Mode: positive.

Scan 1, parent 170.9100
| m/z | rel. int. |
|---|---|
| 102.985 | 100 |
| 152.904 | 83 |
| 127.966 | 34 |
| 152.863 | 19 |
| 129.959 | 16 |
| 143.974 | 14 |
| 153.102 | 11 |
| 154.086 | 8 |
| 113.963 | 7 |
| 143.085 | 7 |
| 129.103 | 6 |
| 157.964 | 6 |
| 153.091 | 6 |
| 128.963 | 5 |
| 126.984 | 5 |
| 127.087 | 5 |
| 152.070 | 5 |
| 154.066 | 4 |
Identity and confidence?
No formula scored well. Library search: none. Retention time: 8.9 min.

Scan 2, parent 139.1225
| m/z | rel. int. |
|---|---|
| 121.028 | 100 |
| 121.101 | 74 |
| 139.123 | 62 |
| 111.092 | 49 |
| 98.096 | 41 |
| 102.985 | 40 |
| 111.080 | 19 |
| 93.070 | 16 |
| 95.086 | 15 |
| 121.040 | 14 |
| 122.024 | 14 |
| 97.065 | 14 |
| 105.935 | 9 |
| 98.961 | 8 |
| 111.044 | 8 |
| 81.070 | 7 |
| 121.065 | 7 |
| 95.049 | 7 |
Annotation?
Composition C8H15N2+; not identified further. A better scan would help confirm this. Some main peaks are unassigned, so the spectrum may be mixed. Retention time: 10.2 min.

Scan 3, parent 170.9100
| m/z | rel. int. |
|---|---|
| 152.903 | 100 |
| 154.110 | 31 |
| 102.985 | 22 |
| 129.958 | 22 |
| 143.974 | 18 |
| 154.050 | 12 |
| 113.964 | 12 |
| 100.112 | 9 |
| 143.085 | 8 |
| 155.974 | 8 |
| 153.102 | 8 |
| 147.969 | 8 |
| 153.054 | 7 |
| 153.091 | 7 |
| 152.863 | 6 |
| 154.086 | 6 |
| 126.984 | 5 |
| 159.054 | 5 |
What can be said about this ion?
Likely inorganic or metal-containing ion. (p = 0.80). Retention time: 10.6 min.

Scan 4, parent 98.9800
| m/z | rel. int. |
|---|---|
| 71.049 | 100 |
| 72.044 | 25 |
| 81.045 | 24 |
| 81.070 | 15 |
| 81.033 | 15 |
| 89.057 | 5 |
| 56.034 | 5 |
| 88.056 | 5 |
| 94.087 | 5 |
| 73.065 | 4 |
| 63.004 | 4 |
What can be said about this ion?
No formula scored well. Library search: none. Retention time: 9.1 min.

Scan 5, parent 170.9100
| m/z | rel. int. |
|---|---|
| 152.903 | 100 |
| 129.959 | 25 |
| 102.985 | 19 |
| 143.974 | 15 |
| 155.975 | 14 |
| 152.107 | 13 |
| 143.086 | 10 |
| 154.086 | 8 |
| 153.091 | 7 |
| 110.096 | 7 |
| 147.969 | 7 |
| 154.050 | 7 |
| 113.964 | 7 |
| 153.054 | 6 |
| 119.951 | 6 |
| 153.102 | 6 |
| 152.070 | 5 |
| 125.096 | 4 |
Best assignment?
Likely inorganic or metal-containing ion. (p = 0.80). Retention time: 10.1 min.

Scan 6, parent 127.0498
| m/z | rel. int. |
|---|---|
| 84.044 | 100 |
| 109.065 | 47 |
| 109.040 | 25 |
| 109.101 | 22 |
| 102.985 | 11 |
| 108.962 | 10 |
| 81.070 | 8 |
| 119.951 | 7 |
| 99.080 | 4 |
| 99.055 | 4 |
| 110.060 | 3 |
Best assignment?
Ion C5H7N2O2+, likely [M+H]+ of C5H6N2O2; structure open. A better scan would help confirm this. (p = 0.90). Retention time: 10.4 min.
Structure candidates for C5H6N2O2 [M+H]+, most likely first: Thymine, Cc1cnc(O)nc1O (0.24) | 6-methyl-1H-pyrimidine-2,4-dione, Cc1cc(=O)[nH]c(=O)[nH]1 (0.07) | something else (0.69)
Peak assignments: 84.044 C4H6NO+ | 109.040 C5H5N2O+

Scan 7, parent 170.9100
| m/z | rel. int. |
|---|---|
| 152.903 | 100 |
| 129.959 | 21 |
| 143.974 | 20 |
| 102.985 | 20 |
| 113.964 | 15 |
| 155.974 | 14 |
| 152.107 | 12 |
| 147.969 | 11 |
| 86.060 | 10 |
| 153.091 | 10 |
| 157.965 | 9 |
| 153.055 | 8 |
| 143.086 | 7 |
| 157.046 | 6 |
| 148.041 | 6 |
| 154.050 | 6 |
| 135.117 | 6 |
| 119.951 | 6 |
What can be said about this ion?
Likely inorganic or metal-containing ion. (p = 0.80). Retention time: 11.1 min.

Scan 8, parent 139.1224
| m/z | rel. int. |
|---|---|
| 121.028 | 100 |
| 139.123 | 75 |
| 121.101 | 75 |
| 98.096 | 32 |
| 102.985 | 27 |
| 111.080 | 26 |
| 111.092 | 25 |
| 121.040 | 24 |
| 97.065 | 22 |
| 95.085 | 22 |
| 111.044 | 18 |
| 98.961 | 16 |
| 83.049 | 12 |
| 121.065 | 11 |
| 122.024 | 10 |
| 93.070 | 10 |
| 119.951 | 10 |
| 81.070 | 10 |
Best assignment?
Composition C8H15N2+; not identified further. A better scan would help confirm this. Some main peaks are unassigned, so the spectrum may be mixed. Retention time: 10.8 min.

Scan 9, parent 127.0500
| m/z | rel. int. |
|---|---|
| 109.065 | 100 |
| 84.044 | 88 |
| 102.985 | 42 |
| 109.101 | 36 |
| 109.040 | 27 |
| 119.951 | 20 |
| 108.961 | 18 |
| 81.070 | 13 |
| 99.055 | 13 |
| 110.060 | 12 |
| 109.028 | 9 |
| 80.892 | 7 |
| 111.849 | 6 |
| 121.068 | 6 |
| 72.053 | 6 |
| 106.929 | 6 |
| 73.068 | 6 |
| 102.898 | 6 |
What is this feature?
Ion C5H7N2O2+, likely [M+H]+ of C5H6N2O2; structure open. Some main peaks are unassigned, so the spectrum may be mixed. Retention time: 9.9 min.

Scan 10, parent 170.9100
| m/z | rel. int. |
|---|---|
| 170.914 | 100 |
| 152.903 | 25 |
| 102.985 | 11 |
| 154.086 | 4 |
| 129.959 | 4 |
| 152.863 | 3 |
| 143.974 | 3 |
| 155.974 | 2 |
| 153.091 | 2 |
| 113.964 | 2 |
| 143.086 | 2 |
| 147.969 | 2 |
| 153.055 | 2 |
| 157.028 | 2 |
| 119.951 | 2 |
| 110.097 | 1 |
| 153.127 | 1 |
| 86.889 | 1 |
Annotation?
Likely inorganic or metal-containing ion. (p = 0.80). Retention time: 9.5 min.

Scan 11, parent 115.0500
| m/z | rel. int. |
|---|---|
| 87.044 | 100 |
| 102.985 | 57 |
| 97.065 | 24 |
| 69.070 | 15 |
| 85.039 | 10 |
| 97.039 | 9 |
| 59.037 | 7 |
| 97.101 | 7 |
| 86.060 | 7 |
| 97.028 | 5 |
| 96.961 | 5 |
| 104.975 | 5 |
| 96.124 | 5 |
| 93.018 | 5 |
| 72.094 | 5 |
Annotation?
Ion formula probably C4H7N2O2+. A better scan would help confirm this. Retention time: 9.2 min.

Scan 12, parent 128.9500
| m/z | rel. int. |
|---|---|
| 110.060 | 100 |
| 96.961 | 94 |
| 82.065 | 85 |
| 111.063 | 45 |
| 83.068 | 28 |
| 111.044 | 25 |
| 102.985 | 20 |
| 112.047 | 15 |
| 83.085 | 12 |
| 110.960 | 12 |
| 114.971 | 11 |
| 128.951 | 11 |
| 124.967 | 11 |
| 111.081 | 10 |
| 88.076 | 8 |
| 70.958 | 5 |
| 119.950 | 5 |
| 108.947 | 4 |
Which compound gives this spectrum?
Ion C2H3Cl2O2+, likely [M+H]+ of C2H2Cl2O2; structure open. Some main peaks are unassigned, so the spectrum may be mixed. Retention time: 10.8 min.

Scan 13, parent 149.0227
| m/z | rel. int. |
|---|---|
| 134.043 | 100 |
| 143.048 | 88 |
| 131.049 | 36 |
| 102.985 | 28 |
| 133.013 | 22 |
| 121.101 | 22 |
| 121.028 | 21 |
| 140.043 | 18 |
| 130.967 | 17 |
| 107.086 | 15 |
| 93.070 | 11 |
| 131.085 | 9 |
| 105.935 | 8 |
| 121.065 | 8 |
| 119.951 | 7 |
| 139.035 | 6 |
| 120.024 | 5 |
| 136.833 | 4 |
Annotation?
Ion formula probably C8H5O3+. This spectrum alone may not be enough to confirm it. Some main peaks are unassigned, so the spectrum may be mixed. Retention time: 11.0 min.

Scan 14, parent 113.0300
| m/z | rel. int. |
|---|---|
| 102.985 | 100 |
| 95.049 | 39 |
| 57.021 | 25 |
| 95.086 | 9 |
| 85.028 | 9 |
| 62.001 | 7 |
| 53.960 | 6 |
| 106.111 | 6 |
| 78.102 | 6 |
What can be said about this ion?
No formula scored well. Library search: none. Retention time: 9.5 min.

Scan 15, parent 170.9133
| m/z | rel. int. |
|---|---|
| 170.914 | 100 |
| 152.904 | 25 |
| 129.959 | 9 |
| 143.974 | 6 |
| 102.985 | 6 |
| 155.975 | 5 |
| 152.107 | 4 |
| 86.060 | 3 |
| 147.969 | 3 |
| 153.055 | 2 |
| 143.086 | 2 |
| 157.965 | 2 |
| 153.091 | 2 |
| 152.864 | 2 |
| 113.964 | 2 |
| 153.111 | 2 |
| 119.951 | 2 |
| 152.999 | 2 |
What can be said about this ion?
Likely inorganic or metal-containing ion. (p = 0.80). Retention time: 11.7 min.

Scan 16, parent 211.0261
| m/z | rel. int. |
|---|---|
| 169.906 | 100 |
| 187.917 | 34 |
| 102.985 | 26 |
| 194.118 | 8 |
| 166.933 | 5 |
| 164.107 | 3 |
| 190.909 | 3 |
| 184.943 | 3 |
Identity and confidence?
Likely inorganic or metal-containing ion. (p = 0.80). Retention time: 8.8 min.

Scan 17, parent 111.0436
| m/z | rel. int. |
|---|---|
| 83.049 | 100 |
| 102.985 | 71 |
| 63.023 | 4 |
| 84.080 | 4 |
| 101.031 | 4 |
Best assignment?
Ion C6H7O2+, likely [M+H]+ of C6H6O2; structure open. (p = 0.77). Retention time: 9.1 min.
Structure candidates for C6H6O2 [M+H]+, most likely first: 5-Methylfurfural, Cc1ccc(C=O)o1 (0.25) | something else (0.75)
Peak assignments: 63.023 C5H3+ | 83.049 C5H7O+

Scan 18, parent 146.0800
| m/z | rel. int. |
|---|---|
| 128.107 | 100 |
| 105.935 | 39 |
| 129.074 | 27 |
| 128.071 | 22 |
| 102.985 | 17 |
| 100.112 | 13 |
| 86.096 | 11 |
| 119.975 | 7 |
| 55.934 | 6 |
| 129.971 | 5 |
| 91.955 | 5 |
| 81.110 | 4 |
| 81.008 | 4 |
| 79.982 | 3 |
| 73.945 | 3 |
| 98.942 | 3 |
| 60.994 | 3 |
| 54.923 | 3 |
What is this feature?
Losses from the precursor: H2O to 128.071. Low-mass fragments fit 86.096 C5H12N+. No formula scored well. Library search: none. Retention time: 10.3 min.

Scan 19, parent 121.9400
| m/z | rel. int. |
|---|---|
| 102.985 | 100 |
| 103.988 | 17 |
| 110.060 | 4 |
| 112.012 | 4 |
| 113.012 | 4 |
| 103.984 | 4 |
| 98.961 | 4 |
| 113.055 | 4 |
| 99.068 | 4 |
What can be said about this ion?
Likely inorganic or metal-containing ion. (p = 0.80). Retention time: 8.8 min.

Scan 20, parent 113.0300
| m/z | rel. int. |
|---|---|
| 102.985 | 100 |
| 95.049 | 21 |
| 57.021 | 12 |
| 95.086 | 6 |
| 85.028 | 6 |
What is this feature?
No formula scored well. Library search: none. Retention time: 8.9 min.

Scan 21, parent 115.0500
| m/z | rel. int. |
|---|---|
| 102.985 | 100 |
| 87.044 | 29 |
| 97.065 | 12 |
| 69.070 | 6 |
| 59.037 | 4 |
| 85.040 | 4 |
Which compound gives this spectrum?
Ion formula probably C4H7N2O2+. A better scan would help confirm this. Some main peaks are unassigned, so the spectrum may be mixed. Retention time: 8.7 min.

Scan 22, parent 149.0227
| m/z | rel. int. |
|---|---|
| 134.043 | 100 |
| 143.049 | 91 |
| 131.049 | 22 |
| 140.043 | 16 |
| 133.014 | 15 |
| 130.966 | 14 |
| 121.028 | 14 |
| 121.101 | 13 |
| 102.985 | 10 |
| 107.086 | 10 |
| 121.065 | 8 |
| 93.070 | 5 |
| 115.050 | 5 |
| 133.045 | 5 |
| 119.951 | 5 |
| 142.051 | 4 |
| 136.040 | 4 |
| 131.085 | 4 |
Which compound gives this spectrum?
Ion formula probably C8H5O3+. This spectrum alone may not be enough to confirm it. Some main peaks are unassigned, so the spectrum may be mixed. Retention time: 10.5 min.

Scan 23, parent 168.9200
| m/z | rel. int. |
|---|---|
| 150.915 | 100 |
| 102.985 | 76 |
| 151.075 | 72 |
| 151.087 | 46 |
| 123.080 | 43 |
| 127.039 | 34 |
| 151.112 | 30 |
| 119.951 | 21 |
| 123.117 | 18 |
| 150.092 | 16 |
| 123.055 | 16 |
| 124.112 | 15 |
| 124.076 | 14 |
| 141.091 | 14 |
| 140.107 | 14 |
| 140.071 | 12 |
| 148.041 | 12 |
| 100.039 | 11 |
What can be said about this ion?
No formula scored well. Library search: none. Retention time: 10.4 min.

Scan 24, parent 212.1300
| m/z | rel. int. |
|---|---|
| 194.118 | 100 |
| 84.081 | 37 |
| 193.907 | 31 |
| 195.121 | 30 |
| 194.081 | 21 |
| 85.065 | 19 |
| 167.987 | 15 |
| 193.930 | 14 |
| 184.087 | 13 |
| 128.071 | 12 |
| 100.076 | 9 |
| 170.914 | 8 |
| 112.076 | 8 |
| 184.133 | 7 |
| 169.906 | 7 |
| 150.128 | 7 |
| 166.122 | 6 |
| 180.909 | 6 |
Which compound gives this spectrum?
Ion C11H18NO3+, likely [M+H]+ of C11H17NO3; structure open. (p = 0.83). Retention time: 11.7 min.
Peak assignments: 84.081 C5H10N+ | 85.065 C5H9O+ | 100.076 C5H10NO+ | 112.076 C6H10NO+ | 128.071 C6H10NO2+ | 150.128 C10H16N+ | 166.122 C10H16NO+ | 184.133 C10H18NO2+ | 194.118 C11H16NO2+

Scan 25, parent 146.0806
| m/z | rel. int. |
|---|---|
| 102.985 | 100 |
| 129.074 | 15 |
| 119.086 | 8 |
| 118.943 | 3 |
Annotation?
Ion formula probably C6H12NO3+. This ion alone may not settle the call. Some main peaks are unassigned, so the spectrum may be mixed. Retention time: 8.7 min.

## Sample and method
Source given for the study: environmental samples
Mass spectrometer: LTQ Orbitrap Velos Pro
Study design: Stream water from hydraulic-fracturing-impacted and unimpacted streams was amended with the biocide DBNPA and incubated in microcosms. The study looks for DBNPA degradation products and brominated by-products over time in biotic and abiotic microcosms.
Treatment: DBNPA biocide
Time: day 0
Material: stream water
Health: hydraulic fracturing impacted
Setting: Laurel stream
Microcosm type: abiotic
Dataset: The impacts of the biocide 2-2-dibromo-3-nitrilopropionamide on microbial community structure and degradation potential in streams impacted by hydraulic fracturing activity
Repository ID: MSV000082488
